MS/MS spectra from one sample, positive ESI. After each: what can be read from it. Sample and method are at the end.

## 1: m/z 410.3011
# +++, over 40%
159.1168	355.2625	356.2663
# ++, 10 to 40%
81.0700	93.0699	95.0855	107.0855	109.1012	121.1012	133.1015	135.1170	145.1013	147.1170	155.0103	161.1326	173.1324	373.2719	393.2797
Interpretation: [M+H]+ of C24H40O5; probably Muricholic acid, CC(CCC(=O)O)C1CCC2C3C(O)C(O)C4CC(O)CCC4(C)C3CCC12C or a near isomer. Likely class: Steroids and steroid derivatives. The selected precursor is its M+1 isotope peak. tR 255 s.

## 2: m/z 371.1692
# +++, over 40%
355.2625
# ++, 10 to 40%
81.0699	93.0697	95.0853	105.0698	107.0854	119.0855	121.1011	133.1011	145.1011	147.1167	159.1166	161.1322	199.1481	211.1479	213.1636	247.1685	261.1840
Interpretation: Fragments with one fitting formula: 161.1322 C12H17+, 159.1166 C12H15+, 147.1167 C11H15+, 145.1011 C11H13+, 133.1011 C10H13+, 121.1011 C9H13+, 119.0855 C9H11+, 107.0854 C8H11+, 105.0698 C8H9+, 95.0853 C7H11+, 93.0697 C7H9+, 81.0699 C6H9+. No confident formula. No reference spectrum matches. tR 229 s.

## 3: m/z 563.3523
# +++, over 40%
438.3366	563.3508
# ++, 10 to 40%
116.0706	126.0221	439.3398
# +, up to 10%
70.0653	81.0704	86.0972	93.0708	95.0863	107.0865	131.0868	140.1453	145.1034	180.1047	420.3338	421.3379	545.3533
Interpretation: Fragments with one fitting formula: 116.0706 C5H10NO2+, 107.0865 C8H11+, 95.0863 C7H11+, 93.0708 C7H9+, 86.0972 C5H12N+, 81.0704 C6H9+, 70.0653 C4H8N+. No confident formula. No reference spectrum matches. tR 221 s.

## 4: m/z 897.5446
# +++, over 40%
355.2628	373.2735
# ++, 10 to 40%
356.2662	374.2769
# +, up to 10%
107.0855 [C8H11+]	133.1013 [C10H13+]	145.1012 [C11H13+]	147.1170 [C11H15+]	159.1168 [C12H15+]	161.1324	199.1482 [C15H19+]	213.1636 [C16H21+]	245.1531	247.1690 [C16H23O2+]	261.1844	319.2415	337.2517	357.2751
Interpretation: Best ion formula, uncertain: C48H78N2NaO12+. Another ion of the same compound would help confirm this. tR 225 s.

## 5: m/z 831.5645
# +++, over 40%
373.2736 [C24H37O3+]	405.2635 [C24H37O5+]	423.2740 [C24H39O6+]
# ++, 10 to 40%
95.0854 [C7H11+]	341.2475 [C23H33O2+]	351.2317 [C24H31O2+]	355.2631 [C24H35O2+]	371.2579 [C24H35O3+]	374.2778	406.2668	424.2725
# +, up to 10%
93.0699 [C7H9+]	145.1013 [C11H13+]	147.1169 [C11H15+]	159.1165 [C12H15+]	323.2359 [C23H31O+]	353.2473 [C24H33O2+]	389.2679 [C24H37O4+]
Interpretation: Best ion formula, uncertain: C48H79O11+. Another ion of the same compound would help confirm this. tR 259 s.

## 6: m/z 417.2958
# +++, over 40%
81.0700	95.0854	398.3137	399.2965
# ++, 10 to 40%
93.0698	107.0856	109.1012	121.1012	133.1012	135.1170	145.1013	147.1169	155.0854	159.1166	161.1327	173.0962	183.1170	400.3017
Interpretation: Fragments with one fitting formula: 161.1327 C12H17+, 159.1166 C12H15+, 155.0854 C12H11+, 147.1169 C11H15+, 145.1013 C11H13+, 135.1170 C10H15+, 133.1012 C10H13+, 121.1012 C9H13+, 109.1012 C8H13+, 107.0856 C8H11+, 95.0854 C7H11+, 93.0698 C7H9+, 81.0700 C6H9+. No confident formula. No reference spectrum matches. tR 269 s.

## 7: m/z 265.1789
# +++, over 40%
211.1118	265.1792 [precursor]
# ++, 10 to 40%
95.0854 [C7H11+]	107.0856 [C8H11+]	145.1013 [C11H13+]	149.0961 [C10H13O+]	163.1116 [C11H15O+]	169.1010 [C13H13+]	209.1168 [C12H17O3+]	209.1331	219.1741 [C15H23O+]	247.1688 [C16H23O2+]	249.1638
# +, up to 10%
81.0700 [C6H9+]	93.0699 [C7H9+]	121.1012 [C9H13+]	159.1166 [C12H15+]	205.1593 [C14H21O+]
Interpretation: The ion is C16H25O3+. Another ion of the same compound would help confirm this. tR 207 s.

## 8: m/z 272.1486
# +++, over 40%
95.0855 [C7H11+]	105.0699 [C8H9+]	107.0855 [C8H11+]	109.1012 [C8H13+]	145.1013 [C11H13+]	148.0758 [C9H10NO+]	151.1117 [C10H15O+]	179.1066 [C11H15O2+]	227.1432	227.1826
# ++, 10 to 40%
81.0699 [C6H9+]	93.0699 [C7H9+]	119.0857 [C9H11+]	123.1170 [C9H15+]	131.0855 [C10H11+]	133.0650 [C9H9O+]	133.1012 [C10H13+]	254.1384 [C13H20NO4+]
Interpretation: Likely formula C13H21NO5 ([M+H]+, ion C13H22NO5+). tR 181 s.

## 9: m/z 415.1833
# +++, over 40%
290.1015 [C15H16NO5+]
# ++, 10 to 40%
291.1052	292.1169 [C15H18NO5+]
# +, up to 10%
81.0700	95.0855 [C7H11+]	99.0804	107.0855 [C8H11+]	109.1014	119.0857	121.1011	124.0762	126.0220	133.1015	147.1173	162.0910	206.0814 [C11H12NO3+]	379.3000	397.3105
Interpretation: Best ion formula, uncertain: C22H27N2O6+. tR 199 s.

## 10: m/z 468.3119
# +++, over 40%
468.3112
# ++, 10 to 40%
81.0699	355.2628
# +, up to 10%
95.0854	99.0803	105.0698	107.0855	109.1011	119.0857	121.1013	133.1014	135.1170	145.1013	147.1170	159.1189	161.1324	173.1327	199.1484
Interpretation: Fragments with one fitting formula: 173.1327 C13H17+, 161.1324 C12H17+, 147.1170 C11H15+, 145.1013 C11H13+, 135.1170 C10H15+, 133.1014 C10H13+, 121.1013 C9H13+, 119.0857 C9H11+, 109.1011 C8H13+, 107.0855 C8H11+, 105.0698 C8H9+, 95.0854 C7H11+, 81.0699 C6H9+. No confident formula. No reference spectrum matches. tR 236 s.

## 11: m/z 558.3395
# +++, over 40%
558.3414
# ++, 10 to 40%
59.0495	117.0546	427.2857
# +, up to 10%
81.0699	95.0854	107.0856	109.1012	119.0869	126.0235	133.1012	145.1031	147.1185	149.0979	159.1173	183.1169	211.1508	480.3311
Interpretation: Fragments with one fitting formula: 159.1173 C12H15+, 133.1012 C10H13+, 117.0546 C5H9O3+, 109.1012 C8H13+, 107.0856 C8H11+, 95.0854 C7H11+, 81.0699 C6H9+, 59.0495 C3H7O+. No confident formula. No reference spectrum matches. tR 244 s.

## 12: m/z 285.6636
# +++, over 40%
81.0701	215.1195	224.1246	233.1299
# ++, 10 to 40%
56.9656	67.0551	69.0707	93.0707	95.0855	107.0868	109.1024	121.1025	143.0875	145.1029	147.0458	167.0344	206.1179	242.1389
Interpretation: Fragments with one fitting formula: 81.0701 C6H9+, 69.0707 C5H9+, 67.0551 C5H7+. No confident formula. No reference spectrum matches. tR 274 s.

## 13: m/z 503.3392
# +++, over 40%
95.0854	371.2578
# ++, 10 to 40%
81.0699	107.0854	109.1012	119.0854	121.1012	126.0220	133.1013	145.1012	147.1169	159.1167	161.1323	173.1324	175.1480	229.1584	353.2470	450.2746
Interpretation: Fragments with one fitting formula: 173.1324 C13H17+, 161.1323 C12H17+, 159.1167 C12H15+, 147.1169 C11H15+, 145.1012 C11H13+, 133.1013 C10H13+, 121.1012 C9H13+, 119.0854 C9H11+, 109.1012 C8H13+, 107.0854 C8H11+, 95.0854 C7H11+, 81.0699 C6H9+. No confident formula. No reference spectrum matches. tR 217 s.

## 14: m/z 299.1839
# +++, over 40%
148.0757	203.1431 [C14H19O+]	245.1533 [C16H21O2+]	263.1636 [C16H23O3+]
# ++, 10 to 40%
83.0856 [C6H11+]	105.0699 [C8H9+]	107.0491 [C7H7O+]	119.0856 [C9H11+]	133.0649 [C9H9O+]	147.0805 [C10H11O+]	169.0863 [C9H13O3+]	217.1587 [C15H21O+]	235.1689 [C15H23O2+]	246.1569	253.1587	255.1126	264.1671	273.1588
Interpretation: Best ion formula, uncertain: C16H27O5+. Another ion of the same compound would help confirm this. tR 189 s.

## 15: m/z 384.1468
# +++, over 40%
165.0910 [C10H13O2+]
# ++, 10 to 40%
126.0221 [C2H8NO3S+]	234.0791 [C9H16NO4S+]	259.1324 [C16H19O3+]	261.1479 [C16H21O3+]
# +, up to 10%
81.0700	95.0854	109.0648	180.1020	189.0912	203.1070	217.1221 [C14H17O2+]	231.1376 [C15H19O2+]	241.1218	243.1378	260.1363	316.1901	384.1470 [precursor]
Interpretation: Likely formula C18H25NO6S ([M+H]+, ion C18H26NO6S+). tR 177 s.

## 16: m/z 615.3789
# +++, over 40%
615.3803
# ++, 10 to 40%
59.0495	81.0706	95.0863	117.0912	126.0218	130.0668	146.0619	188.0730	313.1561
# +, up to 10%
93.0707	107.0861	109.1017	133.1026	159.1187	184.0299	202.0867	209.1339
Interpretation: Fragments with one fitting formula: 109.1017 C8H13+, 107.0861 C8H11+, 95.0863 C7H11+, 93.0707 C7H9+, 81.0706 C6H9+, 59.0495 C3H7O+. No confident formula. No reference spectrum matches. tR 281 s.

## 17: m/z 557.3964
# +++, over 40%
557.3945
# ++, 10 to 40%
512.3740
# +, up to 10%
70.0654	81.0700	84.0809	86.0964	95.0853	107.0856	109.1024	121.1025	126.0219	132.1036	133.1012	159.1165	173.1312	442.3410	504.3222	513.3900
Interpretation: Mass differences fit CH3NO to 512.3740. Fragments with one fitting formula: 159.1165 C12H15+, 133.1012 C10H13+, 121.1025 C9H13+, 109.1024 C8H13+, 107.0856 C8H11+, 95.0853 C7H11+, 86.0964 C5H12N+, 84.0809 C5H10N+, 81.0700 C6H9+, 70.0654 C4H8N+. Possible markers: 86.0964 (leucine or isoleucine immonium), 84.0809 (lysine or pipecolate immonium), 70.0654 (proline immonium). Tentative formulas, best first: C33H53N2O5+ (score 0.10, explains 88%). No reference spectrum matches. tR 224 s.

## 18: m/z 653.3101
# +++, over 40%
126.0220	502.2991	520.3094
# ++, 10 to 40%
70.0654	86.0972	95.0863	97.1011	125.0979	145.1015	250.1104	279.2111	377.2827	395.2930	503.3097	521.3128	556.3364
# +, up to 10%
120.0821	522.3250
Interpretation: Fragments with one fitting formula: 145.1015 C11H13+, 97.1011 C7H13+, 95.0863 C7H11+, 86.0972 C5H12N+, 70.0654 C4H8N+. Possible markers: 86.0972 (leucine or isoleucine immonium), 70.0654 (proline immonium). No confident formula. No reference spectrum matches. tR 231 s.

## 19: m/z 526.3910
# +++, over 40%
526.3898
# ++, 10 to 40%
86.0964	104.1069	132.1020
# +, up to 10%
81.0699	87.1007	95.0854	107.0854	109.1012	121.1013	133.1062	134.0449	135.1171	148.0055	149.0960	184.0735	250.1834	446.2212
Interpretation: Fragments with one fitting formula: 135.1171 C10H15+, 121.1013 C9H13+, 109.1012 C8H13+, 107.0854 C8H11+, 104.1069 C5H14NO+, 95.0854 C7H11+, 86.0964 C5H12N+, 81.0699 C6H9+. Possible markers: 104.1069 (choline). No confident formula. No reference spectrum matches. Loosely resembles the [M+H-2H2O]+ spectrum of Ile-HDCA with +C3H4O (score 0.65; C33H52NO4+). tR 301 s.

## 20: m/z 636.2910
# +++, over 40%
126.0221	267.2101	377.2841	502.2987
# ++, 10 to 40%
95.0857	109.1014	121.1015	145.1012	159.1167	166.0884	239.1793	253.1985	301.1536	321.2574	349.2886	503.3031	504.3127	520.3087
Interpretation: Fragments with one fitting formula: 159.1167 C12H15+, 145.1012 C11H13+, 121.1015 C9H13+, 109.1014 C8H13+, 95.0857 C7H11+. No confident formula. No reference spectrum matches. tR 245 s.

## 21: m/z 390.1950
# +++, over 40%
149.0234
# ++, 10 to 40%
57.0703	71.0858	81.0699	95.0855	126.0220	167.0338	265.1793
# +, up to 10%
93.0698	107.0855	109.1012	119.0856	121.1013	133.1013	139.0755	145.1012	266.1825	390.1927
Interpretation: Fragments with one fitting formula: 145.1012 C11H13+, 133.1013 C10H13+, 121.1013 C9H13+, 119.0856 C9H11+, 109.1012 C8H13+, 107.0855 C8H11+, 95.0855 C7H11+, 93.0698 C7H9+, 81.0699 C6H9+, 71.0858 C5H11+, 57.0703 C4H9+. Tentative formulas, best first: C18H32NO6S+ (score 0.26, explains 96%). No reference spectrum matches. tR 179 s.

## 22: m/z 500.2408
# +++, over 40%
148.0040
# ++, 10 to 40%
95.0855 [C7H11+]	107.0856 [C8H11+]	121.1012 [C9H13+]	126.0220 [C2H8NO3S+]	173.1325 [C13H17+]	464.2817	500.2451 [precursor]
# +, up to 10%
81.0701 [C6H9+]	109.1014 [C8H13+]	119.0857 [C9H11+]	133.1012 [C10H13+]	145.1015 [C11H13+]	147.1169 [C11H15+]	159.1166 [C12H15+]	161.1346 [C9H21S+]	175.1480 [C13H19+]	201.1639 [C15H21+]
Interpretation: Best ion formula, uncertain: C26H39NNaO5S+. Another ion of the same compound would help confirm this. tR 254 s.

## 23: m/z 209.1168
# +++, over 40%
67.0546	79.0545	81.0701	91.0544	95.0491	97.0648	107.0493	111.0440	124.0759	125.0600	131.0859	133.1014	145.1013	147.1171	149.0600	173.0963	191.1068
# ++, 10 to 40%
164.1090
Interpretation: Mass differences fit H2O to 191.1068, 2 H2O to 173.0963, CH2O2 + H2O to 145.1013. Fragments with one fitting formula: 147.1171 C11H15+, 145.1013 C11H13+, 133.1014 C10H13+, 131.0859 C10H11+, 91.0544 C7H7+, 81.0701 C6H9+, 79.0545 C6H7+, 67.0546 C5H7+. Possible markers: 91.0544 (benzyl or tropylium). No confident formula. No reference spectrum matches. tR 167 s.

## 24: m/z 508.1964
# +++, over 40%
126.0220 [C2H8NO3S+]	191.1066 [C12H15O2+]	319.1684 [C22H23O2+]	347.1638 [C23H23O3+]	365.1744 [C23H25O4+]
# ++, 10 to 40%
81.0699 [C6H9+]	86.0965 [C5H12N+]	147.1170 [C11H15+]	149.0961 [C10H13O+]	180.1019 [C10H14NO2+]	181.1013 [C14H13+]	227.1070 [C15H15O2+]	301.1571 [C22H21O+]	316.1205 [C14H22NO5S+]	320.1718	329.1521 [C23H21O2+]	472.1783 [C25H30NO6S+]	490.1897 [C25H32NO7S+]
Interpretation: Best ion formula, uncertain: C25H34NO8S+. tR 196 s.

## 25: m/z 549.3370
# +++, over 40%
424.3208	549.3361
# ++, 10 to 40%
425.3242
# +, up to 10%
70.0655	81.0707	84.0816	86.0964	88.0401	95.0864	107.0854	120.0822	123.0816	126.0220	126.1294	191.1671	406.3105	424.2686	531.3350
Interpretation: Fragments with one fitting formula: 123.0816 C8H11O+, 107.0854 C8H11+, 95.0864 C7H11+, 88.0401 C3H6NO2+, 86.0964 C5H12N+, 84.0816 C5H10N+, 81.0707 C6H9+, 70.0655 C4H8N+. No confident formula. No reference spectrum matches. tR 206 s.

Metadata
Sample origin: Mus musculus
Acquired on: Q-Exactive
Preparation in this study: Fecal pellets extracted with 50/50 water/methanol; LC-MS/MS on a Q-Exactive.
Latitude and longitude as deposited: 32.84 N, 117.26 W
Genotype: LDLR knockout
Treatment: intermittent hypoxia (IHH)
Material: feces
Setting: In chamber
Dose: 4 weeks
Time: collection 9
Medium: high-fat diet
Extract: 50/50 water/methanol
Cage: 9
Dataset: Mouse Fecal Metabolites
Repository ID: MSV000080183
